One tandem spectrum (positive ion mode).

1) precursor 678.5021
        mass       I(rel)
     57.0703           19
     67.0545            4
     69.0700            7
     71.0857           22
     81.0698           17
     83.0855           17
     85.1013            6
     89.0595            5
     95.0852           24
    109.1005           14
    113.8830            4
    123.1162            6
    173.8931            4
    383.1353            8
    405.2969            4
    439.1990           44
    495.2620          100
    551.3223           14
Tentative composition C36H73NO8P+. Much of the strong signal is not assigned to this ion. Eluted at 17.1 min.

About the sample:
Sample origin: Theonella swinhoei
MS platform: Q Exactive
Sample metadata: strain: yellow chemotype
Dataset: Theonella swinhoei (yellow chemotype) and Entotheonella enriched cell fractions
